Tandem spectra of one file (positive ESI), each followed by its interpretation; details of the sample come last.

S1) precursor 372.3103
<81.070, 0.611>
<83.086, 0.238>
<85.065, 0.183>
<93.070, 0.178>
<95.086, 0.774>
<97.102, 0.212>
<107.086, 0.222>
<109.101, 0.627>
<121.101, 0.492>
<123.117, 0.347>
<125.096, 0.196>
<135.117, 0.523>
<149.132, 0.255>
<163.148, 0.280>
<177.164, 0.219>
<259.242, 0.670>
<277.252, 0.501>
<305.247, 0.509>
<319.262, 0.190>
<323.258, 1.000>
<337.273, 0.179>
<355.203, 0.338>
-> C21H42NO4+; most likely C21H38O4 as [M+NH4]+. No structure assigned. tR 644 s.
Peak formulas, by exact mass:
- 81.070 C6H9+
- 83.086 C6H11+
- 85.065 C5H9O+
- 93.070 C7H9+
- 95.086 C7H11+
- 97.102 C7H13+
- 107.086 C8H11+
- 109.101 C8H13+
- 123.117 C9H15+
- 125.096 C8H13O+
- 135.117 C10H15+
- 149.132 C11H17+
- 163.148 C12H19+
- 177.164 C13H21+
- 259.242 C19H31+

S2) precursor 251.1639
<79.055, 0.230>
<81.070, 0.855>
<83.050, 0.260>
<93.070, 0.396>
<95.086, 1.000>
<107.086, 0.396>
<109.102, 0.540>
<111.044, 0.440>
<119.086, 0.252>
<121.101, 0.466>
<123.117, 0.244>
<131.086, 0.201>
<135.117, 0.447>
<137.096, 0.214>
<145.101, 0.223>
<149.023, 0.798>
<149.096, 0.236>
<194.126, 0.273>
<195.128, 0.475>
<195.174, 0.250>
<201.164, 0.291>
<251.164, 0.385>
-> Composition C15H23O3+; not identified further. This scan alone may not settle the call. tR 617 s.
Peak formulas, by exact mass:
- 79.055 C6H7+
- 81.070 C6H9+
- 83.050 C5H7O+
- 93.070 C7H9+
- 95.086 C7H11+
- 107.086 C8H11+
- 109.102 C8H13+
- 111.044 C6H7O2+
- 119.086 C9H11+
- 123.117 C9H15+
- 131.086 C10H11+
- 135.117 C10H15+
- 137.096 C9H13O+
- 145.101 C11H13+
- 149.096 C10H13O+
- 195.174 C13H23O+
- 251.164 C15H23O3+ precursor

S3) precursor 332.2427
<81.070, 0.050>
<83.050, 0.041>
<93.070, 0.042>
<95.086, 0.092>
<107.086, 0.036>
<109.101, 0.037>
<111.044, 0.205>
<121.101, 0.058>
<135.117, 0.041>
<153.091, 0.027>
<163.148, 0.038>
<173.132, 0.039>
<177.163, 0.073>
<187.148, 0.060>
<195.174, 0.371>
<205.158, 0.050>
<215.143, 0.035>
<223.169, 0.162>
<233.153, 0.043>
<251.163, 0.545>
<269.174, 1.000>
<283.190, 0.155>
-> C17H34NO5+; most likely C17H30O5 as [M+NH4]+. No structure assigned. tR 616 s.

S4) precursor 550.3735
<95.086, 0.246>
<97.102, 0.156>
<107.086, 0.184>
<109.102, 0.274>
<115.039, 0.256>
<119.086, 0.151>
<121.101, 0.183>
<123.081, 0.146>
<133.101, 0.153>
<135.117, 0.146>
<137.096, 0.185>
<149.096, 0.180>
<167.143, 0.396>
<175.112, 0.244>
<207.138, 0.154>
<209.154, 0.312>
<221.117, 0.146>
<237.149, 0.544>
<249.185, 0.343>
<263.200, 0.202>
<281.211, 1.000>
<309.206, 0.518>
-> Tentative composition C31H52NO7+. tR 668 s.
Peak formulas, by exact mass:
- 95.086 C7H11+
- 97.102 C7H13+
- 107.086 C8H11+
- 109.102 C8H13+
- 115.039 C5H7O3+
- 119.086 C9H11+
- 123.081 C8H11O+
- 135.117 C10H15+
- 137.096 C9H13O+
- 149.096 C10H13O+
- 167.143 C11H19O+
- 175.112 C12H15O+
- 207.138 C13H19O2+
- 209.154 C13H21O2+
- 221.117 C13H17O3+
- 237.149 C14H21O3+
- 249.185 C16H25O2+
- 281.211 C17H29O3+

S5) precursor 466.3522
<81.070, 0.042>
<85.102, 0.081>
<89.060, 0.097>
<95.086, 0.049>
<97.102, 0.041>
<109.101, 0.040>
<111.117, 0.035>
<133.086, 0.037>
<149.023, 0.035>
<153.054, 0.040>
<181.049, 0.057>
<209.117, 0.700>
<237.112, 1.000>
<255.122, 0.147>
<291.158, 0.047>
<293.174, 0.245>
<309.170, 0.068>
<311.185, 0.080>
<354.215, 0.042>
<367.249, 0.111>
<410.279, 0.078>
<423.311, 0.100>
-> Tentative composition C27H48NO5+. tR 675 s.
Peak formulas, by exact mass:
- 81.070 C6H9+
- 85.102 C6H13+
- 95.086 C7H11+
- 97.102 C7H13+
- 109.101 C8H13+
- 153.054 C8H9O3+
- 181.049 C9H9O4+
- 209.117 C12H17O3+
- 237.112 C13H17O4+
- 255.122 C13H19O5+
- 309.170 C17H25O5+
- 311.185 C17H27O5+
- 367.249 C21H35O5+
- 423.311 C25H43O5+

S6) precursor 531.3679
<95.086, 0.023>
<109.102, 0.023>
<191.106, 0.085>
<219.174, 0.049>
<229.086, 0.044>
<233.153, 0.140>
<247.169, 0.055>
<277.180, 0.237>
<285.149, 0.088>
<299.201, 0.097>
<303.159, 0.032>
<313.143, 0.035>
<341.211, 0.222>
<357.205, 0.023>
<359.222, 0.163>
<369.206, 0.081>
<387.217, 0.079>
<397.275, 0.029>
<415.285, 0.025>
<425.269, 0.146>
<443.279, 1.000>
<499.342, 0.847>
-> C32H51O6+; most likely C32H50O6 as [M+H]+. No structure assigned. tR 660 s.
Peak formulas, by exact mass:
- 191.106 C12H15O2+
- 219.174 C15H23O+
- 229.086 C14H13O3+
- 233.153 C15H21O2+
- 277.180 C17H25O3+
- 285.149 C18H21O3+
- 299.201 C20H27O2+
- 341.211 C22H29O3+
- 359.222 C22H31O4+
- 387.217 C23H31O5+
- 443.279 C27H39O5+
- 499.342 C31H47O5+

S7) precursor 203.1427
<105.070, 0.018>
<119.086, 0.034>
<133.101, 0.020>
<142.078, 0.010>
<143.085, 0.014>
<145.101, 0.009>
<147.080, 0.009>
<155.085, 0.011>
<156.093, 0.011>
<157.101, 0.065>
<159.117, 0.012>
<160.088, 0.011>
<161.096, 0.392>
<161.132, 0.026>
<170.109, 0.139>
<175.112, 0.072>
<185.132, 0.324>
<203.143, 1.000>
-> C14H19O+; most likely C14H18O as [M+H]+. No structure assigned. tR 621 s.
Peak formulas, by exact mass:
- 105.070 C8H9+
- 119.086 C9H11+
- 157.101 C12H13+
- 161.096 C11H13O+
- 161.132 C12H17+
- 170.109 C13H14+•
- 175.112 C12H15O+
- 185.132 C14H17+
- 203.143 C14H19O+ precursor

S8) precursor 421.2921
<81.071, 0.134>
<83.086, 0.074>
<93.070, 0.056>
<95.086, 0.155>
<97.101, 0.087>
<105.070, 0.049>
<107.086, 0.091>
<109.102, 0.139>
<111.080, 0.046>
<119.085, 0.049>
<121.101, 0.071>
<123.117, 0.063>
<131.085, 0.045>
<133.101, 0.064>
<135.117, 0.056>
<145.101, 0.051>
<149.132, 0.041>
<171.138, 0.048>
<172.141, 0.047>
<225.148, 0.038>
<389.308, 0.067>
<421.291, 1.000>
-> Low-mass fragments fit 119.085 C9H11+, 111.080 C7H11O+, 109.102 C8H13+, 107.086 C8H11+, 105.070 C8H9+, 97.101 C7H13+, 95.086 C7H11+, 93.070 C7H9+, 83.086 C6H11+, 81.071 C6H9+. Ranked ion formulas (unconfirmed): C23H42NaO5+, score 0.09. tR 673 s.

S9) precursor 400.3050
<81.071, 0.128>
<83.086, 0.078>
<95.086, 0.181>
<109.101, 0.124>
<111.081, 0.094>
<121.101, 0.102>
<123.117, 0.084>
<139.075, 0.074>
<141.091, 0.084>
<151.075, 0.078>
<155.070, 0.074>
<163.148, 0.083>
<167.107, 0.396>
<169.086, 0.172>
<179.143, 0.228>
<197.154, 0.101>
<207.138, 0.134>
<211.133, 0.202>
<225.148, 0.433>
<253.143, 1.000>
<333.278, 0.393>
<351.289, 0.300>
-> Ranked ion formulas (unconfirmed): C22H42NO5+, score 0.60. If C22H42NO5+: fragment formulas: 225.148 C13H21O3+, 211.133 C12H19O3+, 207.138 C13H19O2+, 197.154 C12H21O2+, 179.143 C12H19O+, 169.086 C9H13O3+, 167.107 C10H15O2+, 163.148 C12H19+, 155.070 C8H11O3+, 151.075 C9H11O2+, 141.091 C8H13O2+, 139.075 C8H11O2+, 123.117 C9H15+, 111.081 C7H11O+, 109.101 C8H13+, 95.086 C7H11+, 83.086 C6H11+, 81.071 C6H9+. tR 670 s.

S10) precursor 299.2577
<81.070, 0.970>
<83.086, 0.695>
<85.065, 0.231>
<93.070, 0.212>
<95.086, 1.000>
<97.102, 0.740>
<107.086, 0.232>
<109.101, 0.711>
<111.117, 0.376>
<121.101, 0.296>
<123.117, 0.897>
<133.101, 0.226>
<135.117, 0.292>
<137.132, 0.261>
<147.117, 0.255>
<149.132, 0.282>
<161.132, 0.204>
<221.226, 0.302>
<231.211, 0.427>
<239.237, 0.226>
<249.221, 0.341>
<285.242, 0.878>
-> C18H35O3+; most likely C18H34O3 as [M+H]+. No structure assigned. tR 663 s.
Peak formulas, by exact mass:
- 81.070 C6H9+
- 83.086 C6H11+
- 85.065 C5H9O+
- 93.070 C7H9+
- 95.086 C7H11+
- 97.102 C7H13+
- 107.086 C8H11+
- 109.101 C8H13+
- 111.117 C8H15+
- 123.117 C9H15+
- 135.117 C10H15+
- 137.132 C10H17+
- 147.117 C11H15+
- 149.132 C11H17+
- 161.132 C12H17+
- 221.226 C16H29+
- 231.211 C17H27+
- 239.237 C16H31O+
- 249.221 C17H29O+
- 285.242 C17H33O3+

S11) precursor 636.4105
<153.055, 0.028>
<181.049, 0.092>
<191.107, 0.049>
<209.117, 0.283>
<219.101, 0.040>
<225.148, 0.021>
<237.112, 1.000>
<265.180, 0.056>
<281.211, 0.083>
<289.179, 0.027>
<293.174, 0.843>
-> Tentative composition C35H58NO9+. tR 656 s.
Peak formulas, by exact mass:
- 181.049 C9H9O4+
- 191.107 C12H15O2+
- 209.117 C12H17O3+
- 237.112 C13H17O4+
- 265.180 C16H25O3+
- 281.211 C17H29O3+
- 293.174 C17H25O4+

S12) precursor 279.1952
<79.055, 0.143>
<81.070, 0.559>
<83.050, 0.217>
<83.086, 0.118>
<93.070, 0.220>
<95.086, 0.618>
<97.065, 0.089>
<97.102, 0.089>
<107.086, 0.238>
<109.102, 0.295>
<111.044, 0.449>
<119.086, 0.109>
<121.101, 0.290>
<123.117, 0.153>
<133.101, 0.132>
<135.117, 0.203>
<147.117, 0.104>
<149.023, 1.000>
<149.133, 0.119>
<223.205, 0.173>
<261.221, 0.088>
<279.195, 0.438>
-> Composition C17H27O3+; not identified further. tR 641 s.
Peak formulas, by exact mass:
- 79.055 C6H7+
- 81.070 C6H9+
- 83.050 C5H7O+
- 83.086 C6H11+
- 93.070 C7H9+
- 95.086 C7H11+
- 97.065 C6H9O+
- 97.102 C7H13+
- 107.086 C8H11+
- 109.102 C8H13+
- 111.044 C6H7O2+
- 119.086 C9H11+
- 123.117 C9H15+
- 135.117 C10H15+
- 147.117 C11H15+
- 149.133 C11H17+
- 223.205 C15H27O+
- 279.195 C17H27O3+ precursor

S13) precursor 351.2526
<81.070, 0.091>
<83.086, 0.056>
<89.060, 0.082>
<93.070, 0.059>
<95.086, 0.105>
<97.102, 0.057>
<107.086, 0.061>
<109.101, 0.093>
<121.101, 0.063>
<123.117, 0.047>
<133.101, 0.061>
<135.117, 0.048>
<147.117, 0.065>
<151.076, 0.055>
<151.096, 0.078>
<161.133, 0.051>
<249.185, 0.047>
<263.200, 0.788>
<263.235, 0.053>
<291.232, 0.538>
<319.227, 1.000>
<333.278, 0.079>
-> C21H35O4+; most likely C21H34O4 as [M+H]+. No structure assigned. tR 657 s.
Peak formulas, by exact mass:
- 81.070 C6H9+
- 83.086 C6H11+
- 93.070 C7H9+
- 95.086 C7H11+
- 97.102 C7H13+
- 107.086 C8H11+
- 109.101 C8H13+
- 123.117 C9H15+
- 135.117 C10H15+
- 147.117 C11H15+
- 151.076 C9H11O2+
- 151.096 C6H15O4+
- 161.133 C12H17+
- 249.185 C16H25O2+
- 263.200 C17H27O2+
- 291.232 C19H31O2+
- 319.227 C20H31O3+

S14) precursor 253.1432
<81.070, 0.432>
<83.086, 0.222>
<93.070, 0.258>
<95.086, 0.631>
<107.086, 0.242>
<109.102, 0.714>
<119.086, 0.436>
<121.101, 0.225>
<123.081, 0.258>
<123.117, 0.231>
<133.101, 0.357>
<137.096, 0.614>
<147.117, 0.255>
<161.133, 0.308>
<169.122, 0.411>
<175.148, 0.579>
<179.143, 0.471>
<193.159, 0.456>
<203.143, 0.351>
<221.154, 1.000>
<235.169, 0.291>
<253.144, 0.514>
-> Composition C14H21O4+; not identified further. tR 597 s.
Peak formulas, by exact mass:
- 81.070 C6H9+
- 83.086 C6H11+
- 93.070 C7H9+
- 95.086 C7H11+
- 107.086 C8H11+
- 109.102 C8H13+
- 119.086 C9H11+
- 123.081 C8H11O+
- 123.117 C9H15+
- 137.096 C9H13O+
- 147.117 C11H15+
- 161.133 C12H17+
- 169.122 C10H17O2+
- 175.148 C13H19+
- 179.143 C12H19O+
- 253.144 C14H21O4+ precursor

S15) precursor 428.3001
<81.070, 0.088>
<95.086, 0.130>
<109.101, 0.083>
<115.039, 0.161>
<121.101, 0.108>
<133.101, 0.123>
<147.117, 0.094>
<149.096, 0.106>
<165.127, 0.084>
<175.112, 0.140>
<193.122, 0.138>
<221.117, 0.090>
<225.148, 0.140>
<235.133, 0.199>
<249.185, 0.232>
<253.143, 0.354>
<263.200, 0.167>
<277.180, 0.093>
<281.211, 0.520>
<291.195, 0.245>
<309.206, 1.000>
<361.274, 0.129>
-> C23H42NO6+; most likely C23H38O6 as [M+NH4]+. No structure assigned. tR 640 s.
Peak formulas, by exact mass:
- 81.070 C6H9+
- 95.086 C7H11+
- 109.101 C8H13+
- 115.039 C5H7O3+
- 147.117 C11H15+
- 149.096 C10H13O+
- 165.127 C11H17O+
- 175.112 C12H15O+
- 193.122 C12H17O2+
- 225.148 C13H21O3+
- 235.133 C14H19O3+
- 249.185 C16H25O2+
- 253.143 C14H21O4+
- 263.200 C17H27O2+
- 281.211 C17H29O3+

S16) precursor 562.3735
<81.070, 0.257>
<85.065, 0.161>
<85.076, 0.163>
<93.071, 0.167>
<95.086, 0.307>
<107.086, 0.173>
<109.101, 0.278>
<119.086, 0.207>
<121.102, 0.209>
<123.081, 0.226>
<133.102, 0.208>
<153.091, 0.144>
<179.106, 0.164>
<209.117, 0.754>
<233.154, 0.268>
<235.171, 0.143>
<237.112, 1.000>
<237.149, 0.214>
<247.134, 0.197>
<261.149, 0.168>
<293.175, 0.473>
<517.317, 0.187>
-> Tentative composition C32H52NO7+. tR 664 s.
Peak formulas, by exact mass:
- 81.070 C6H9+
- 85.065 C5H9O+
- 93.071 C7H9+
- 95.086 C7H11+
- 107.086 C8H11+
- 109.101 C8H13+
- 119.086 C9H11+
- 123.081 C8H11O+
- 153.091 C9H13O2+
- 179.106 C11H15O2+
- 209.117 C12H17O3+
- 233.154 C15H21O2+
- 237.112 C13H17O4+
- 237.149 C14H21O3+
- 247.134 C15H19O3+
- 261.149 C16H21O3+
- 293.175 C17H25O4+
- 517.317 C30H45O7+

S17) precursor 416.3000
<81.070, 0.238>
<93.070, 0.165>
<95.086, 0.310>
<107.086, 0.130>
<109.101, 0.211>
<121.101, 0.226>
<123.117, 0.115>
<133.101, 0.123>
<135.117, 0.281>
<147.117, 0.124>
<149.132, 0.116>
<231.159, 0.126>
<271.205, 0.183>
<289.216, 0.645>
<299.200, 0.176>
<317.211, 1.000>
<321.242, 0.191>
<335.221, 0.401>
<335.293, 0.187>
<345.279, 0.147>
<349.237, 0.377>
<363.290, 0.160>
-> C22H42NO6+; most likely C22H38O6 as [M+NH4]+. No structure assigned. tR 623 s.
Peak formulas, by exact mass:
- 81.070 C6H9+
- 93.070 C7H9+
- 95.086 C7H11+
- 107.086 C8H11+
- 109.101 C8H13+
- 123.117 C9H15+
- 135.117 C10H15+
- 147.117 C11H15+
- 149.132 C11H17+
- 271.205 C19H27O+
- 335.221 C20H31O4+

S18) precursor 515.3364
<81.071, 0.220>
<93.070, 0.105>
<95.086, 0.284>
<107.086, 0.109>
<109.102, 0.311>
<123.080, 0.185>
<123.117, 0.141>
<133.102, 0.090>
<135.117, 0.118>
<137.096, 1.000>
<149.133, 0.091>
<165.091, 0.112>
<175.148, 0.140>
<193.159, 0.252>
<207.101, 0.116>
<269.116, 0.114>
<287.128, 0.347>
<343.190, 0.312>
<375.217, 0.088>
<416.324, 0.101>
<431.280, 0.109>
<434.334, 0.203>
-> Tentative composition C31H47O6+. tR 676 s.
Peak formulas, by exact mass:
- 81.071 C6H9+
- 93.070 C7H9+
- 95.086 C7H11+
- 107.086 C8H11+
- 109.102 C8H13+
- 123.080 C8H11O+
- 123.117 C9H15+
- 135.117 C10H15+
- 137.096 C9H13O+
- 149.133 C11H17+
- 165.091 C10H13O2+
- 175.148 C13H19+
- 193.159 C13H21O+
- 287.128 C17H19O4+
- 375.217 C22H31O5+
- 431.280 C26H39O5+

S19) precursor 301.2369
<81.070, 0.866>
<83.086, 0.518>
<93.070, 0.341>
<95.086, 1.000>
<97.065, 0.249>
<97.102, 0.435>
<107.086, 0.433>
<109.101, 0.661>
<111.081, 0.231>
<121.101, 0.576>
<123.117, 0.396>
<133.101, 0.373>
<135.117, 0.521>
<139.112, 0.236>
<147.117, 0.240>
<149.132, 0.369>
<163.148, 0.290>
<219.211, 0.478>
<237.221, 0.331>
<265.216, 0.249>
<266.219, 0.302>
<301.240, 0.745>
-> [M+H]+ of C17H32O4; a weak lead is Heptadecanedioic acid, O=C(O)CCCCCCCCCCCCCCCC(=O)O or something close to it. tR 613 s.
Possible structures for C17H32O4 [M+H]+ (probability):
- 0.27 Heptadecanedioic acid, O=C(O)CCCCCCCCCCCCCCCC(=O)O
- 0.73 other
Peak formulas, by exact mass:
- 81.070 C6H9+
- 83.086 C6H11+
- 93.070 C7H9+
- 95.086 C7H11+
- 97.065 C6H9O+
- 97.102 C7H13+
- 107.086 C8H11+
- 109.101 C8H13+
- 111.081 C7H11O+
- 123.117 C9H15+
- 135.117 C10H15+
- 139.112 C9H15O+
- 147.117 C11H15+
- 149.132 C11H17+
- 163.148 C12H19+
- 219.211 C16H27+
- 237.221 C16H29O+
- 265.216 C17H29O2+
- 301.240 C17H33O4+ precursor

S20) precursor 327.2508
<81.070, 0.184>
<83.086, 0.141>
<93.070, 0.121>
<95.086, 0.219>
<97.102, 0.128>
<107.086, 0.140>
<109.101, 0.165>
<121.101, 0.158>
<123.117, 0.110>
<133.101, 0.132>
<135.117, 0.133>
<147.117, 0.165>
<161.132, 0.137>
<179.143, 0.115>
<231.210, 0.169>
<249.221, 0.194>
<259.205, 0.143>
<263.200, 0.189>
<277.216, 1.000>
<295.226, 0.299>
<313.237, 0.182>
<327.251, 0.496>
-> Tentative composition C17H36NaO4+. This ion alone may not settle the call. tR 639 s.
Peak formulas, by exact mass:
- 81.070 C6H9+
- 83.086 C6H11+
- 93.070 C7H9+
- 95.086 C7H11+
- 97.102 C7H13+
- 107.086 C8H11+
- 109.101 C8H13+
- 123.117 C9H15+
- 135.117 C10H15+
- 147.117 C11H15+
- 161.132 C12H17+
- 179.143 C12H19O+
- 231.210 C17H27+
- 249.221 C17H29O+
- 295.226 C16H32NaO3+
- 327.251 C17H36NaO4+ precursor

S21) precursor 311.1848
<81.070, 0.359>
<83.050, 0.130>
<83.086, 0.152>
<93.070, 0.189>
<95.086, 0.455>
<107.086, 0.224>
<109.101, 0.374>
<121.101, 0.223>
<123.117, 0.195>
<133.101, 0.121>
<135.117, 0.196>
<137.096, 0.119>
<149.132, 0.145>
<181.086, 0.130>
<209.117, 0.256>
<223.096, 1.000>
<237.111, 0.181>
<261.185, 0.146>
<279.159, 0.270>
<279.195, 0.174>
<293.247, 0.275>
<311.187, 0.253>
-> Tentative composition C17H27O5+. tR 623 s.
Peak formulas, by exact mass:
- 81.070 C6H9+
- 83.050 C5H7O+
- 83.086 C6H11+
- 93.070 C7H9+
- 95.086 C7H11+
- 107.086 C8H11+
- 109.101 C8H13+
- 123.117 C9H15+
- 135.117 C10H15+
- 137.096 C9H13O+
- 149.132 C11H17+
- 181.086 C10H13O3+
- 209.117 C12H17O3+
- 223.096 C12H15O4+
- 279.159 C16H23O4+
- 311.187 C17H27O5+ precursor

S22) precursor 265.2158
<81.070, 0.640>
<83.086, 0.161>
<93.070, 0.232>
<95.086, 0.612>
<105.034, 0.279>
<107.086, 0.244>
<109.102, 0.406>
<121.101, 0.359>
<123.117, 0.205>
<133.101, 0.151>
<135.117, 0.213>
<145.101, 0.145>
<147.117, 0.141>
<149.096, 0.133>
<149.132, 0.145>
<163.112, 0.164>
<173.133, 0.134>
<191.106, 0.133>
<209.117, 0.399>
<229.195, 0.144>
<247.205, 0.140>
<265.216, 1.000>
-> Composition C17H29O2+; not identified further. Class: Fatty Acyls. This scan alone may not settle the call. tR 608 s.
Peak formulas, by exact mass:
- 81.070 C6H9+
- 83.086 C6H11+
- 93.070 C7H9+
- 95.086 C7H11+
- 105.034 C7H5O+
- 107.086 C8H11+
- 109.102 C8H13+
- 123.117 C9H15+
- 135.117 C10H15+
- 145.101 C11H13+
- 147.117 C11H15+
- 149.096 C10H13O+
- 149.132 C11H17+
- 163.112 C11H15O+
- 229.195 C17H25+
- 247.205 C17H27O+
- 265.216 C17H29O2+ precursor

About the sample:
Source given for the study: environmental samples
Mass spectrometer: Q Exactive
Treatment: xenobiotic mix spike
Storage ph: 2
Time: 20 h
Setting: coastal seawater pier
Dose: 10 ng
Material: seawater extracted on PPL resin
Title: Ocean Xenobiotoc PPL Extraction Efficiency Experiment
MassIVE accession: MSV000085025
